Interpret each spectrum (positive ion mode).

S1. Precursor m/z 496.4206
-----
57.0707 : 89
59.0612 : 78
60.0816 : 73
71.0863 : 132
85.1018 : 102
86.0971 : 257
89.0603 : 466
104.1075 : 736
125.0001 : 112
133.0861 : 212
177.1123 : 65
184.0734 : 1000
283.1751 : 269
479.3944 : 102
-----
Fragments with one fitting formula: 104.1075 C5H14NO+, 89.0603 C4H9O2+, 86.0971 C5H12N+, 85.1018 C6H13+, 71.0863 C5H11+, 60.0816 C3H10N+, 59.0612 C2H7N2+, 57.0707 C4H9+. Possible markers: 104.1075 (choline), 89.0603 (polyethylene glycol unit). No formula scored well. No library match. tR 137 s.

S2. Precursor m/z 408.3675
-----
71.0863 : 21
89.0603 : 702
107.0707 : 57 (C4H11O3+)
133.0862 : 288
151.0966 : 48 (C6H15O4+)
177.1123 : 51
195.1228 : 1000 (C8H19O5+)
196.1264 : 46
391.3420 : 25
-----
[M+NH4]+ of C22H46O5; a weak lead is 2-[2-[2-(2-tetradecoxyethoxy)ethoxy]ethoxy]ethanol, CCCCCCCCCCCCCCOCCOCCOCCOCCO or something close to it. tR 134 s.
Candidates for C22H46O5 [M+NH4]+, with the chance of each: 2-[2-[2-(2-tetradecoxyethoxy)ethoxy]ethoxy]ethanol, CCCCCCCCCCCCCCOCCOCCOCCOCCO (64%) | none of these (36%)

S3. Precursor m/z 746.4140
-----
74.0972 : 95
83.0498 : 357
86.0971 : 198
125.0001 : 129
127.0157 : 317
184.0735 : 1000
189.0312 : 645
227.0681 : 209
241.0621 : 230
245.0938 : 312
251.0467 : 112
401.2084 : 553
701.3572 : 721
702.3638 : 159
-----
Precursor loses C2H7N to 701.3572. Fragments with one fitting formula: 86.0971 C5H12N+, 83.0498 C5H7O+, 74.0972 C4H12N+. No formula scored well. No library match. tR 135 s.

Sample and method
Sample origin: Homo sapiens
Study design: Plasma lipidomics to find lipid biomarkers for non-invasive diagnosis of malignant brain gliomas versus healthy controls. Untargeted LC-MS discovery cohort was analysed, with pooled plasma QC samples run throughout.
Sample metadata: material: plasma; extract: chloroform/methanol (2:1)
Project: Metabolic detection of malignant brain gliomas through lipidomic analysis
Tags: Malignant brain gliomas, Lipidomics
MassIVE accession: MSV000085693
